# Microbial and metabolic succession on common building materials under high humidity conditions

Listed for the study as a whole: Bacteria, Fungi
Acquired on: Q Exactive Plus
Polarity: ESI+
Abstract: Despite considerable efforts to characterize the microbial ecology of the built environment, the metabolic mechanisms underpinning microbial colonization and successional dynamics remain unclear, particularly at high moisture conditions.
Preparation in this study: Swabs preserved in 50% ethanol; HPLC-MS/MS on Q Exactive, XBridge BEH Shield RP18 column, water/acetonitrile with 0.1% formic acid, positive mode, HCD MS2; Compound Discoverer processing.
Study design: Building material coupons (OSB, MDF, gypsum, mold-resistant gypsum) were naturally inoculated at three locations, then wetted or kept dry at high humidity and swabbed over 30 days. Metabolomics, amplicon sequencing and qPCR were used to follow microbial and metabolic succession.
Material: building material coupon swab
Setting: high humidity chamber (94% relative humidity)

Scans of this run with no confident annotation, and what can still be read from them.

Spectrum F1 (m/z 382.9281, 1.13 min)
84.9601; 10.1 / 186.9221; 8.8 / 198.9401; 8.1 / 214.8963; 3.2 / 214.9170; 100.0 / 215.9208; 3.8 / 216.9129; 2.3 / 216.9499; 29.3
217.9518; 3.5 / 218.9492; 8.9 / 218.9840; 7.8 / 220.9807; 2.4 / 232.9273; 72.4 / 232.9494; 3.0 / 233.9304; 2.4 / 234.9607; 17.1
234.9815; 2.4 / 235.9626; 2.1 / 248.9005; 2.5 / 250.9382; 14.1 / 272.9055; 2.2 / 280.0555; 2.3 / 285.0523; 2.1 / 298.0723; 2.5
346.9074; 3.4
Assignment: Likely inorganic or metal-containing ion.

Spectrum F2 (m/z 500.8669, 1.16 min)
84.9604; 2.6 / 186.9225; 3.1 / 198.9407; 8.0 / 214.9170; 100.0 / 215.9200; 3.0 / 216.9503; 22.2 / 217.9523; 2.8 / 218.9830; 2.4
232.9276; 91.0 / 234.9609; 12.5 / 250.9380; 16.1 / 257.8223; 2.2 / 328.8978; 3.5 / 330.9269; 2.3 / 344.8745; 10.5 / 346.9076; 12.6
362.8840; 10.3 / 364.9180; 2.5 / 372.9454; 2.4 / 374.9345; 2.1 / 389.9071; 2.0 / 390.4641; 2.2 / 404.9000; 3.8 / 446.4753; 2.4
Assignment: Likely inorganic or metal-containing ion.

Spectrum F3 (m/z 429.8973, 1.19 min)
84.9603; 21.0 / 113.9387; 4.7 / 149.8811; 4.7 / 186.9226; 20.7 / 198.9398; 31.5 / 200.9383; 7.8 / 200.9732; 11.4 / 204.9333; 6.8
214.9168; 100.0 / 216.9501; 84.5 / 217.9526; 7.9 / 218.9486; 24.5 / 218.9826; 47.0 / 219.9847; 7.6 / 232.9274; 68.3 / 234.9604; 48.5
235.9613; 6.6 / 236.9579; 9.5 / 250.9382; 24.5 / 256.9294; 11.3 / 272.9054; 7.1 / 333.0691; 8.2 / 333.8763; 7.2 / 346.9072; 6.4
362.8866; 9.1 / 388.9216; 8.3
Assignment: Likely inorganic or metal-containing ion.

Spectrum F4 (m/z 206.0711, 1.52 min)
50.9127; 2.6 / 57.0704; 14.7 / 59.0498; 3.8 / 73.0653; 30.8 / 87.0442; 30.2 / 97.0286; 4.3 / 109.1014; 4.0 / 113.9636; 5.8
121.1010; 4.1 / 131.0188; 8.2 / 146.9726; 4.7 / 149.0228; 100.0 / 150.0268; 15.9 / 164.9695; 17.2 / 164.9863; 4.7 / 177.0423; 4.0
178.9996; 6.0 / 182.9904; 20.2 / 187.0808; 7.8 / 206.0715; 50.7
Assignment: Small ions: 87.0442 C4H7O2+, 73.0653 C4H9O+, 57.0704 C4H9+. No formula scored well. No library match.

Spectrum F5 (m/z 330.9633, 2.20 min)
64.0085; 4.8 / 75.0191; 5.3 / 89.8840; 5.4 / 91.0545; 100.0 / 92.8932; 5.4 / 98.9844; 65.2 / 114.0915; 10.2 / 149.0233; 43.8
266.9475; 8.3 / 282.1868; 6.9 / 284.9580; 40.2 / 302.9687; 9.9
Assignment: Neutral losses: CH2O2 to 284.9580. Small ions: 114.0915 C6H12NO+, 91.0545 C7H7+. Commonly read as 91.0545 (benzyl or tropylium), though other structures fit. Tentative formulas, best first: C8H10Cl2N2O6P+, score 0.15. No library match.

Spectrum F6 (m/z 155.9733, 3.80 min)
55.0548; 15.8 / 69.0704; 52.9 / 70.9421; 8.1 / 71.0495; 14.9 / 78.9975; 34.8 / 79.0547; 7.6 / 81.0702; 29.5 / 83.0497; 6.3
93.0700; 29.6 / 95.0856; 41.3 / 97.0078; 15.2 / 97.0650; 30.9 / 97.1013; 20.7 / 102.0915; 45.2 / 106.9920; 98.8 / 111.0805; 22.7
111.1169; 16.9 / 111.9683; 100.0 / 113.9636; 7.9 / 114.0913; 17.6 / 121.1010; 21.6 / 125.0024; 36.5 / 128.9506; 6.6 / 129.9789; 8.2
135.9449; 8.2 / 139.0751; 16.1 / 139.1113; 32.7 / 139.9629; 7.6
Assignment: No formula scored well. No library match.

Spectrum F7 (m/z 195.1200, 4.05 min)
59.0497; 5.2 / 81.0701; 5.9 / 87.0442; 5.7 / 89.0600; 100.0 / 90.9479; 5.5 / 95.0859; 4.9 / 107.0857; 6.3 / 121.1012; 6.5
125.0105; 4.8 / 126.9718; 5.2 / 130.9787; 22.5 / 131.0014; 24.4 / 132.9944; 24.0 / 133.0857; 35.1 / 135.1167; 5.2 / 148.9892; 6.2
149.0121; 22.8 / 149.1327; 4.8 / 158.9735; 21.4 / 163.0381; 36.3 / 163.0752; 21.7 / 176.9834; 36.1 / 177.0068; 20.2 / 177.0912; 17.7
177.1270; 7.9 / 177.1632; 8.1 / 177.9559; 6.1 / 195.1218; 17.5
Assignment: Small ions: 121.1012 C9H13+, 107.0857 C8H11+, 81.0701 C6H9+. No formula scored well. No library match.

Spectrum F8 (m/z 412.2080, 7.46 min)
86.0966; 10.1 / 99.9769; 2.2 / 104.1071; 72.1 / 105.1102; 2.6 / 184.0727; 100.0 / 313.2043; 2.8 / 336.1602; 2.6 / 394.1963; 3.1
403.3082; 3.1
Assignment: Tentatively the lipid LPC 9:1;O (C17H34NO8P, [M+H]+).

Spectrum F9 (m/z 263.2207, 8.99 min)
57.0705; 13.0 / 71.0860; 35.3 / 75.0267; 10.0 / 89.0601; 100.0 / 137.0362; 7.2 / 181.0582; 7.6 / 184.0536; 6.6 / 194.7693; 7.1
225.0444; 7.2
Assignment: [M+H]+ of C14H30O4; best candidate, uncertain: 2-[2-(2-octoxyethoxy)ethoxy]ethanol, CCCCCCCCOCCOCCOCCO.
Candidates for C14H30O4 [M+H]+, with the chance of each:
2-[2-(2-octoxyethoxy)ethoxy]ethanol, CCCCCCCCOCCOCCOCCO: 0.64
2-[2-[2-(2-ethylhexoxy)ethoxy]ethoxy]ethanol, CCCCC(CC)COCCOCCOCCO: 0.04
other: 0.32

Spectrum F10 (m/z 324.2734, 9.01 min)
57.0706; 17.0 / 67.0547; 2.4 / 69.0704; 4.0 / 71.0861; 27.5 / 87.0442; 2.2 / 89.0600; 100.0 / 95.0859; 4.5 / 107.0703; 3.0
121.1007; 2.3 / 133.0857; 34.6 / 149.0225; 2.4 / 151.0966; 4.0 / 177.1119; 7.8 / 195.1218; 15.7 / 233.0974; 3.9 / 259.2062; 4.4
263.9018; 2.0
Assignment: [M+NH4]+ of C16H34O5; best candidate, uncertain: CCCCCCCCOCCOCCOCCOCCO. Class: Organooxygen compounds.
Candidates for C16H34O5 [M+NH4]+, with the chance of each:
CCCCCCCCOCCOCCOCCOCCO: 0.62
other: 0.38

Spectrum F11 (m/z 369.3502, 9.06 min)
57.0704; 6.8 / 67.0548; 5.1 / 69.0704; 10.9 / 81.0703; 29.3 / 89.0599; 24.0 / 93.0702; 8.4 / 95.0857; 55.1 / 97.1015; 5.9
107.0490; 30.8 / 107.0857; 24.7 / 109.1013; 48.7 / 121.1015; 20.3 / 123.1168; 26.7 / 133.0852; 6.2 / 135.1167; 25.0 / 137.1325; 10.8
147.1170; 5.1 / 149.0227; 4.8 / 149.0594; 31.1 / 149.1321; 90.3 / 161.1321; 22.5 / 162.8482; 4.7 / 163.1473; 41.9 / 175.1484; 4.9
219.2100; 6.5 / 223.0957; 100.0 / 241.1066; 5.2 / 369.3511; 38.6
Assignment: Main product ions: 149.1321 C11H17+, 95.0857 C7H11+. Ion formula C27H45+; adduct and structure open.

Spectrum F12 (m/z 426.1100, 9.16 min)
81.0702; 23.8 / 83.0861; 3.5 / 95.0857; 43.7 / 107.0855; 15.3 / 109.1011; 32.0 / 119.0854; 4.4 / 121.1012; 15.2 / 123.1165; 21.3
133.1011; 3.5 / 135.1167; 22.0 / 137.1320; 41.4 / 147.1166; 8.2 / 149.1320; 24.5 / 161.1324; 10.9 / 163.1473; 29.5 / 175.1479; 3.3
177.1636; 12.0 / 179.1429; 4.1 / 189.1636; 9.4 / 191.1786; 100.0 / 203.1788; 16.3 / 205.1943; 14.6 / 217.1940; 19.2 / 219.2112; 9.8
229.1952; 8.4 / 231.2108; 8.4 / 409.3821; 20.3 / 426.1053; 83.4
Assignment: Small ions: 137.1320 C10H17+, 109.1011 C8H13+, 95.0857 C7H11+. No formula scored well. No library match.

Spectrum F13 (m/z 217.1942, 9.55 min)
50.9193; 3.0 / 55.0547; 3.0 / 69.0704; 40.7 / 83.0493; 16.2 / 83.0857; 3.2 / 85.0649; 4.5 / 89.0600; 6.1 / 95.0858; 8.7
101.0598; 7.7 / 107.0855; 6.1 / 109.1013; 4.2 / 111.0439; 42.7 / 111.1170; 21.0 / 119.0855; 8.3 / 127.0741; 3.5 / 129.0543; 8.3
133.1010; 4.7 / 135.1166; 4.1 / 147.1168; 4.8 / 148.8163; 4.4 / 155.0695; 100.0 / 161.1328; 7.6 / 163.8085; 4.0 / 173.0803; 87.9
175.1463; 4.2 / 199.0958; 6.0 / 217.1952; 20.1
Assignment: Ion formula probably C16H25+. The call may need more than this one scan. Much of the strong signal is not assigned to this ion.

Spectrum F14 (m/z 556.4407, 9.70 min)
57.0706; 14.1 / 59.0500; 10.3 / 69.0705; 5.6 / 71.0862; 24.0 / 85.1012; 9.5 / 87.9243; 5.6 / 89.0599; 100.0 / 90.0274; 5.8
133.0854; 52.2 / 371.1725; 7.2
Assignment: [M+NH4]+ of C28H58O9; probably Octaethylene glycol monododecyl ether, CCCCCCCCCCCCOCCOCCOCCOCCOCCOCCOCCOCCO or a near isomer. Class: Organooxygen compounds.
Candidates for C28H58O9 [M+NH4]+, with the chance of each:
Octaethylene glycol monododecyl ether, CCCCCCCCCCCCOCCOCCOCCOCCOCCOCCOCCOCCO: 0.73
other: 0.27

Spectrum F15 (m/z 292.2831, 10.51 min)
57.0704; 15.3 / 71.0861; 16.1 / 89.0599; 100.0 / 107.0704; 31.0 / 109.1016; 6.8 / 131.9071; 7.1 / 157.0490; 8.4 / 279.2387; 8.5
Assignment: [M+NH4]+ of C16H34O3; probably 2-(2-dodecoxyethoxy)ethanol, CCCCCCCCCCCCOCCOCCO or a near isomer.
Candidates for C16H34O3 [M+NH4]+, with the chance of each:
2-(2-dodecoxyethoxy)ethanol, CCCCCCCCCCCCOCCOCCO: 0.72
2-[2-(10-methylundecoxy)ethoxy]ethanol, CC(C)CCCCCCCCCOCCOCCO: 0.03
other: 0.25

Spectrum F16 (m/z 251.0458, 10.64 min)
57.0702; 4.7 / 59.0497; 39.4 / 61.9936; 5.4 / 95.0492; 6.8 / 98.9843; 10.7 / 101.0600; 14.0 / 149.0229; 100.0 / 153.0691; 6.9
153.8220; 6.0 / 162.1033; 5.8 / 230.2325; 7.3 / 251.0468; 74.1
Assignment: Tentative formulas, best first: C12H12O4P+, score 0.77; C13H12ClO3+, score 0.17. Top candidate: [M+H]+ of C12H11O4P. Assuming C12H12O4P+: peaks explained: 153.0691 C12H9+, 98.9843 H4O4P+, 59.0497 C3H7O+. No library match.
